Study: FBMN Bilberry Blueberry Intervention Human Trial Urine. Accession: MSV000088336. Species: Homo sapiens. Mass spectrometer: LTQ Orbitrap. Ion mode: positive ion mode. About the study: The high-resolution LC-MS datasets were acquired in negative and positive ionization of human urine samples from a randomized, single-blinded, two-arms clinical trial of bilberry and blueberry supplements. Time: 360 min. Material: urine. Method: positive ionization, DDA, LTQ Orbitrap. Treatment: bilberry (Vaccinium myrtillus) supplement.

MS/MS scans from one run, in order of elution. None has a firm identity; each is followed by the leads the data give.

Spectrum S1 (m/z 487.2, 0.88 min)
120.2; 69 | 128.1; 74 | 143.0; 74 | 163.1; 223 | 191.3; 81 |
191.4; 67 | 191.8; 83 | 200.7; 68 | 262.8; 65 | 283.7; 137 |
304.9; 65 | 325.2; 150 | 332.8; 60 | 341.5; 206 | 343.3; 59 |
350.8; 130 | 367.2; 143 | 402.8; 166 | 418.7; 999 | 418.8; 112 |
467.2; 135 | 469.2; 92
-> Ion formula probably C18H35N2O13+. A better scan would help confirm this.

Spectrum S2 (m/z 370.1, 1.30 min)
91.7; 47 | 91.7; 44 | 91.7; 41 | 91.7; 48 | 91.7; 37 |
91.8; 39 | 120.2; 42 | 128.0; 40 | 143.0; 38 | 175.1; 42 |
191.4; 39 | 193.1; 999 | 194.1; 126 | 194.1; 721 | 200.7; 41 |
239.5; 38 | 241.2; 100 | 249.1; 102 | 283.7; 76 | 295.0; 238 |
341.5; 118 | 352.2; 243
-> Ion formula probably C12H20NO12+. This ion alone may not settle the call.

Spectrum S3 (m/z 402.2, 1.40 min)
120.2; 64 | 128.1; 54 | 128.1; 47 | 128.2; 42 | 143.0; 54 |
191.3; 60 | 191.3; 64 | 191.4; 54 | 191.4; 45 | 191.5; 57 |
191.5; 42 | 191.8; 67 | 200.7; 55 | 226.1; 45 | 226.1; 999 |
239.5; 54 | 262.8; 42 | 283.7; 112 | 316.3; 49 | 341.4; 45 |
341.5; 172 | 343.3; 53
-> Ion formula probably C14H28NO12+. A better scan would help confirm this.

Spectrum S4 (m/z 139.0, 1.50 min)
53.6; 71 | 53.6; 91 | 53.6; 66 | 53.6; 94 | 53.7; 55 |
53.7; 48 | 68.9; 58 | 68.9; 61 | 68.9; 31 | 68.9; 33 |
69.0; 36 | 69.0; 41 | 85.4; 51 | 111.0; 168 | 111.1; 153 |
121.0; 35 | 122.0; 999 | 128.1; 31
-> Likely formula C6H6N2O2 ([M+H]+, ion C6H7N2O2+). A better scan would help confirm this.
Candidates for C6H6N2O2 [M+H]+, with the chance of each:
- 6-aminonicotinic acid, Nc1ccc(C(=O)O)cn1, p=31%
- 1,5-dihydro-1,5-diazocine-2,6-dione, O=C1C=CNC(=O)C=CN1, p=3%
- 3-Hydroxypicolinamide, NC(=O)c1ncccc1O, p=3%
- not listed, p=63%

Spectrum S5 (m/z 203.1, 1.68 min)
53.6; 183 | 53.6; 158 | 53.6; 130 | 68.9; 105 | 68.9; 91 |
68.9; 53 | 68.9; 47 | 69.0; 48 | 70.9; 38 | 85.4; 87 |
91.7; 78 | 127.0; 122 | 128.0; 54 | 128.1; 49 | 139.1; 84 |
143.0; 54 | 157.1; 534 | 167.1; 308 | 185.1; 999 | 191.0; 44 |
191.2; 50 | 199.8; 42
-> Ion formula probably C9H15O5+. This ion alone may not settle the call.

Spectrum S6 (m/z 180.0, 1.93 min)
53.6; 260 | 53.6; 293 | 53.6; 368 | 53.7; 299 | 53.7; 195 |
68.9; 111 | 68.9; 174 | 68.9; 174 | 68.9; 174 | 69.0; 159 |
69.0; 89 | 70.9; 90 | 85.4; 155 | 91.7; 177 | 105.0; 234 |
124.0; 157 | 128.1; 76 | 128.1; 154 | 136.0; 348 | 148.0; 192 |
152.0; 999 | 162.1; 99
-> Ion formula C8H6NO2S+; adduct and structure open. A better scan would help confirm this.

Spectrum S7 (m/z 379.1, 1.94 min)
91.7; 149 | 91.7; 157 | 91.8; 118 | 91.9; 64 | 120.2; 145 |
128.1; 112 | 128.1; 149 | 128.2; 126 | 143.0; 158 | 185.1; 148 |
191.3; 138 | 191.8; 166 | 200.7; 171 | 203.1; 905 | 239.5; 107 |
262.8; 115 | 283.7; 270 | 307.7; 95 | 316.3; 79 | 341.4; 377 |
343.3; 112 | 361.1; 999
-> Ion formula probably C15H23O11+. This ion alone may not settle the call.

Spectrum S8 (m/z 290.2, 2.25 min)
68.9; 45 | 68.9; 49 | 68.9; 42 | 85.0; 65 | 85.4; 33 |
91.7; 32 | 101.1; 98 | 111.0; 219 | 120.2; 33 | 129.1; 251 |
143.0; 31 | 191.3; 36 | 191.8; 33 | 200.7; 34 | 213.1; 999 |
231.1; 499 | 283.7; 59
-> Ion formula C13H24NO6+; adduct and structure open. A better scan would help confirm this.

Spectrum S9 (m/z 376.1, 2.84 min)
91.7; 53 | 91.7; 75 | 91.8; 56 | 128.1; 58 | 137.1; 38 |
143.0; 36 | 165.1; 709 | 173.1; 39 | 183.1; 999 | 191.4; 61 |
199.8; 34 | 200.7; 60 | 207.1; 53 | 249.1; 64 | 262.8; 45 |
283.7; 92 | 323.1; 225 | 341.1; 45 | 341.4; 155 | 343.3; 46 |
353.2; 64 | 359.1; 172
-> Ion formula C15H22NO10+; adduct and structure open. A better scan would help confirm this.

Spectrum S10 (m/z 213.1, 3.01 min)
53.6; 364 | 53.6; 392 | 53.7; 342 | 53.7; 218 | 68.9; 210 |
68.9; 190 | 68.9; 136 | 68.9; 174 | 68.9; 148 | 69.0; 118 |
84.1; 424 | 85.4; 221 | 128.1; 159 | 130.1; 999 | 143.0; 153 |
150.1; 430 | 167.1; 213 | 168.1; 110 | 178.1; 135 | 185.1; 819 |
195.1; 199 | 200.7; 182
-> Ion formula probably C10H17N2O3+. This spectrum alone may not be enough to confirm it.

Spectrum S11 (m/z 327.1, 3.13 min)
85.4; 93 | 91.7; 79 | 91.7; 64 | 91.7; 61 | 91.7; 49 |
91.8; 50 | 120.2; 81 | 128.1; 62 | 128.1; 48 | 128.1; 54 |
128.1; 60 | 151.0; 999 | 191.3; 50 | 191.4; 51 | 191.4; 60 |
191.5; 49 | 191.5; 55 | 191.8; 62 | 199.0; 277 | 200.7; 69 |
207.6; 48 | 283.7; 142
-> Ion formula probably C12H16NaO9+. A better scan would help confirm this.

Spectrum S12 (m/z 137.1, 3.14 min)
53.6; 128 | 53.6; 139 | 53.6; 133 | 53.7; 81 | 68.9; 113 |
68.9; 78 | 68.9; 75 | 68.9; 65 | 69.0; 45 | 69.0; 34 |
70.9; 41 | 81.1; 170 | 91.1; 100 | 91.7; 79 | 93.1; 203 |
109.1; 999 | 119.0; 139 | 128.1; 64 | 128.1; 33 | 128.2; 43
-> Ion formula C8H9O2+; adduct and structure open. A better scan would help confirm this.
Candidates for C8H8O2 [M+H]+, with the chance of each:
- Anisaldehyde, COc1ccc(C=O)cc1, p=18%
- Phenylacetic acid, O=C(O)Cc1ccccc1, p=9%
- 3-Methoxybenzaldehyde, COc1cccc(C=O)c1, p=6%
- alpha-Methyl-2-furanacrolein, CC(C=O)=Cc1ccco1, p=5%
- 2,5-Dimethyl-1,4-benzoquinone, CC1=CC(=O)C(C)=CC1=O, p=3%
- not listed, p=59%

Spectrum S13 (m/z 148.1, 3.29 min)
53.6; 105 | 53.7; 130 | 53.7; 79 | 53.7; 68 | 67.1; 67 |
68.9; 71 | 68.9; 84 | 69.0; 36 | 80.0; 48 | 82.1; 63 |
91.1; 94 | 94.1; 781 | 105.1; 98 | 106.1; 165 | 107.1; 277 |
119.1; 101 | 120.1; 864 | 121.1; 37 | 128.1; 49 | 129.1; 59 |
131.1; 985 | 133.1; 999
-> Likely formula C10H13N ([M+H]+, ion C10H14N+). A better scan would help confirm this.
Candidates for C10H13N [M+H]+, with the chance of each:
- Actinidine, Cc1cncc2c1CCC2C, p=15%
- N-methyl-1,2,3,4-tetrahydroquinoline, CN1CCCc2ccccc21, p=6%
- 4-methyl-5,6,7,8-tetrahydroquinoline, Cc1ccnc2c1CCCC2, p=3%
- not listed, p=76%

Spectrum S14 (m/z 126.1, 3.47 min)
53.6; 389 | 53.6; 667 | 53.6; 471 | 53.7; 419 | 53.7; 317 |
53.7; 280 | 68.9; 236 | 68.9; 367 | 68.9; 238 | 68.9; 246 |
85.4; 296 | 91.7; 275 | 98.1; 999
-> Ion formula probably C7H12NO+. A better scan would help confirm this.

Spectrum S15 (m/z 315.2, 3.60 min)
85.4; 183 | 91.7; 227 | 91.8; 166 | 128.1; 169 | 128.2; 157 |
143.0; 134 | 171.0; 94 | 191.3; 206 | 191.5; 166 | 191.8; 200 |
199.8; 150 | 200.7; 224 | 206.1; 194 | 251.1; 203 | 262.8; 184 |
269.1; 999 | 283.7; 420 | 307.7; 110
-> Ion formula probably C14H23N2O6+. A better scan would help confirm this.

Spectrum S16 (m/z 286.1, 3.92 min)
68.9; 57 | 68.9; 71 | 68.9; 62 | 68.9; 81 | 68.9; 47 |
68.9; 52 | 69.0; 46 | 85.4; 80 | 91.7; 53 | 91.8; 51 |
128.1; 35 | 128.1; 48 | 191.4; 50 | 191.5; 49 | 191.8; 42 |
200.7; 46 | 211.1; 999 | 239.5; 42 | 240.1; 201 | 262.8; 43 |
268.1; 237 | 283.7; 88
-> Likely formula C12H19N3O5 ([M+H]+, ion C12H20N3O5+). A better scan would help confirm this.

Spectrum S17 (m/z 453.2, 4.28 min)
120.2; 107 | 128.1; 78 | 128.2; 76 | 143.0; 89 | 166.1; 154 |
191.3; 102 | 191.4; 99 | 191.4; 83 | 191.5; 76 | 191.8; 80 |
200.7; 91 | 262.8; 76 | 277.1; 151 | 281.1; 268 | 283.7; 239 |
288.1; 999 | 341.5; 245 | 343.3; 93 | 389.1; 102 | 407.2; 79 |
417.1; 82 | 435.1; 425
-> Tentatively O=C(O)CCC(CCCCNS(=O)(=O)c1ccc(Cl)cc1)CCCc1cccnc1 or a related isomer (C22H29ClN2O4S, [M+H]+). A better scan would help confirm this.
Candidates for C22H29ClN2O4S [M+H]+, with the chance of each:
- O=C(O)CCC(CCCCNS(=O)(=O)c1ccc(Cl)cc1)CCCc1cccnc1, p=34%
- not listed, p=66%

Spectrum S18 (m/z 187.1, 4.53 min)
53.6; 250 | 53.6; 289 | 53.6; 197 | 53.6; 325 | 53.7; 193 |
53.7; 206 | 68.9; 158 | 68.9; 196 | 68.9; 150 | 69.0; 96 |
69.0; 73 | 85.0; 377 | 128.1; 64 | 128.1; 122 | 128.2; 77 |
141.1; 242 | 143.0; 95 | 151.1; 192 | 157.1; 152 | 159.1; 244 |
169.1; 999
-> Ion formula probably C9H15O4+. A better scan would help confirm this.

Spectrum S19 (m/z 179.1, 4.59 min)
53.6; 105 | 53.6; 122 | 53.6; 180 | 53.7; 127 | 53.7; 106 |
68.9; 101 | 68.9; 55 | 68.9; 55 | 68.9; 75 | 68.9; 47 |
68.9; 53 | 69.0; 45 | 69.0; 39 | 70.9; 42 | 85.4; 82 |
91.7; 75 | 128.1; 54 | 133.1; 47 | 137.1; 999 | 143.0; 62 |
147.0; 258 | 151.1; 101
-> Likely formula C10H10O3 ([M+H]+, ion C10H11O3+). A better scan would help confirm this.

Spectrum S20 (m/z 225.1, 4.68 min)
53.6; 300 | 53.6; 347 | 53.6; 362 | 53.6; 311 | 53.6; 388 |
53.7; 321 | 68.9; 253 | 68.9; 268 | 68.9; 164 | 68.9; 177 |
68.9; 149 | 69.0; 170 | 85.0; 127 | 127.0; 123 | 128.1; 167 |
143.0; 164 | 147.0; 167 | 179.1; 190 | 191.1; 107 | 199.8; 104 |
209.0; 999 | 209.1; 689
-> Ion formula probably C12H17O4+. A better scan would help confirm this.

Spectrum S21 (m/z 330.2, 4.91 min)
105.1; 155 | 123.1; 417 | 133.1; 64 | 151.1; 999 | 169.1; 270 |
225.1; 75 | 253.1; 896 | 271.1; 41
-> Ion formula C16H28NO6+; adduct and structure open. A better scan would help confirm this.

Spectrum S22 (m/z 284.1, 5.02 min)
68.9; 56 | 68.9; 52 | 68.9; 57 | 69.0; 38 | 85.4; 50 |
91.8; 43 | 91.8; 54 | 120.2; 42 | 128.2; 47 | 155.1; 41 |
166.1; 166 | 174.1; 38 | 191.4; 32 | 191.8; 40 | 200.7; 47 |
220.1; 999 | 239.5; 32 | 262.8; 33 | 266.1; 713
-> Likely formula C13H17NO4S ([M+H]+, ion C13H18NO4S+). A better scan would help confirm this.
